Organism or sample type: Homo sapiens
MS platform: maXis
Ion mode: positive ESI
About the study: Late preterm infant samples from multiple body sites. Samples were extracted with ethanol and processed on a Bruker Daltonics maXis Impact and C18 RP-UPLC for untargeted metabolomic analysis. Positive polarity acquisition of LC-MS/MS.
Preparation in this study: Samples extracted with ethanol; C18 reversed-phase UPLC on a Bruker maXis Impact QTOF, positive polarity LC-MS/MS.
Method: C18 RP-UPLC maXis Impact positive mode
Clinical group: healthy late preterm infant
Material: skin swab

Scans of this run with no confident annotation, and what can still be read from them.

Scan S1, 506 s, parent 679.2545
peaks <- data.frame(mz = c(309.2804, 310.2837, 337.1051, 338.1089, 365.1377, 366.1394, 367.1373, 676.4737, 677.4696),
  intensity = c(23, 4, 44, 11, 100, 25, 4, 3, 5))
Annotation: Ranked ion formulas (unconfirmed): C40H39O10+ (86% of fragment height). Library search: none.

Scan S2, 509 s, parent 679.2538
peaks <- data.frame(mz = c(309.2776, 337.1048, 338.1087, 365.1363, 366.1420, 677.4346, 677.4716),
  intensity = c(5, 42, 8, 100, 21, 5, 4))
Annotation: Ranked ion formulas (unconfirmed): C40H39O10+ (87% of fragment height). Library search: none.

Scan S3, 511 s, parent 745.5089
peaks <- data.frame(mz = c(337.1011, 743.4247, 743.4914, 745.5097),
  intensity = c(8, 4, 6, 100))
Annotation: The ion is C38H74NaO12+. This ion alone may not settle the call.

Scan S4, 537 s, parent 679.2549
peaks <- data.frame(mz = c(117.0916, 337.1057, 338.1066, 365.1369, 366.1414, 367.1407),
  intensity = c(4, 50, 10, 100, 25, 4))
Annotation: Ranked ion formulas (unconfirmed): C40H39O10+ (79% of fragment height); C33H43O15+ (79% of fragment height). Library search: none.

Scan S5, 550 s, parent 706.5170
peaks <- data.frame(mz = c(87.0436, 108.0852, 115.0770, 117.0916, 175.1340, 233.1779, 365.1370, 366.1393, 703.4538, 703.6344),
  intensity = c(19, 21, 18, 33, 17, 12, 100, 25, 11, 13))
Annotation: Tentative composition C41H73NO6P+. This ion alone may not settle the call.

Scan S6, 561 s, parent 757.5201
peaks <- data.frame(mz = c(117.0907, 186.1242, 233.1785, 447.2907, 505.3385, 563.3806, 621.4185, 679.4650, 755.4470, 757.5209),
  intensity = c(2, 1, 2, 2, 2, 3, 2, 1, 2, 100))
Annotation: Tentative composition C42H75N2NaO6P+. This ion alone may not settle the call.

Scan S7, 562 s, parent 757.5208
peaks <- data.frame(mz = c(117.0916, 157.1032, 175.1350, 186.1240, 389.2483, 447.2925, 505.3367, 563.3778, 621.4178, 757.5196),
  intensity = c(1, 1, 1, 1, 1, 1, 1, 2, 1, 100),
  annotation = c("C6H13O2+", NA, NA, "C11H17NNa+", NA, NA, NA, NA, NA, "precursor"))
Annotation: Tentative composition C42H75N2NaO6P+. This ion alone may not settle the call. Estimated probability 0.82.

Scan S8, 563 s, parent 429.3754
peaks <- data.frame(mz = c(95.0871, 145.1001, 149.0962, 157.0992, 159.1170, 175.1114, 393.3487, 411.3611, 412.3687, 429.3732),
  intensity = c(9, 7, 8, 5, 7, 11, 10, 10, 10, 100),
  annotation = c("C7H11+", "C11H13+", "C10H13O+", "C12H13+", "C12H15+", "C12H15O+", "C29H45+ loss of 2 H2O", "C29H47O+ loss of H2O", NA, "precursor"))
Annotation: Tentatively CCC(CCC(C)C1CCC2C3C(=O)C=C4CC(O)CCC4(C)C3CCC12C)C(C)C (C29H48O2, [M+H]+). Estimated probability 0.56.
Structure candidates for C29H48O2 [M+H]+, most likely first: CCC(CCC(C)C1CCC2C3C(=O)C=C4CC(O)CCC4(C)C3CCC12C)C(C)C (56%) | CCC(CCC(C)C1CCC2C3C(C=O)=C4CC(O)CCC4(C)C3CCC12C)C(C)C (11%) | 6alpha-hydroxystigmast-4-en-3-one, CCC(CCC(C)C1CCC2C3CC(O)C4=CC(=O)CCC4(C)C3CCC12C)C(C)C (8%) | other (25%)

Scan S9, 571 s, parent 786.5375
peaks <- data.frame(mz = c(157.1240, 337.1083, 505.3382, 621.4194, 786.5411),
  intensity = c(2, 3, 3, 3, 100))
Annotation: A weak lead: PC O-36:6, C44H78NO7P, [M+Na]+. This ion alone may not settle the call. Estimated probability 0.68.

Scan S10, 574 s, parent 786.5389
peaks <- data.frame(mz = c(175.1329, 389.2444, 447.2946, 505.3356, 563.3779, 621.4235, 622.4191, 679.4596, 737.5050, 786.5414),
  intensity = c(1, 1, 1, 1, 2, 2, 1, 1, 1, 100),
  annotation = c("C9H19O3+", NA, NA, NA, NA, NA, NA, NA, NA, "precursor"))
Annotation: Tentative composition C44H78NNaO7P+. This ion alone may not settle the call. Estimated probability 0.77.

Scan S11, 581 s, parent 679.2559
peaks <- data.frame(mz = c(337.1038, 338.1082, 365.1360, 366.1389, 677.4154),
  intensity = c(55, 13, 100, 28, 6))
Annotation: Ranked ion formulas (unconfirmed): C33H43O15+ (84% of fragment height); C40H39O10+ (84% of fragment height). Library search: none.

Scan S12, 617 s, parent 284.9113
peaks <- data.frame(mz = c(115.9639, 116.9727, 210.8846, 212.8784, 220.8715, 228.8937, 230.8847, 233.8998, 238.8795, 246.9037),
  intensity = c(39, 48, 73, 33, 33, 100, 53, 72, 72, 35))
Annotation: Reads as inorganic or metal-containing ion. Estimated probability 0.80.

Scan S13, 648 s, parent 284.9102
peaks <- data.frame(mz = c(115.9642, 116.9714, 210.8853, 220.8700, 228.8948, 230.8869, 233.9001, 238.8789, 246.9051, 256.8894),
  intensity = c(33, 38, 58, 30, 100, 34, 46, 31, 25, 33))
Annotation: Reads as inorganic or metal-containing ion. Estimated probability 0.80.

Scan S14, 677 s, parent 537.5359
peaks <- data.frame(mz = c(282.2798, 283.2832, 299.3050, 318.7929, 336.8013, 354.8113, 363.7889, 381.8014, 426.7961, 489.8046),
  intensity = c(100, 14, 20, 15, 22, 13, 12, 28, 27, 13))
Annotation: [M+H]+ of C34H68N2O2; a weak lead is N-[2-(hexadecanoylamino)ethyl]hexadecanamide, CCCCCCCCCCCCCCCC(=O)NCCNC(=O)CCCCCCCCCCCCCCC or something close to it. Some main peaks are unassigned, so the spectrum may be mixed.

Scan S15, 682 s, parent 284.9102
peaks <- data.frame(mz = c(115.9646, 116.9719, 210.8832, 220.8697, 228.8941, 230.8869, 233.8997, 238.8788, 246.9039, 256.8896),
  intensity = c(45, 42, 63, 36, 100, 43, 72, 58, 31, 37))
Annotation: Reads as inorganic or metal-containing ion. Estimated probability 0.80.
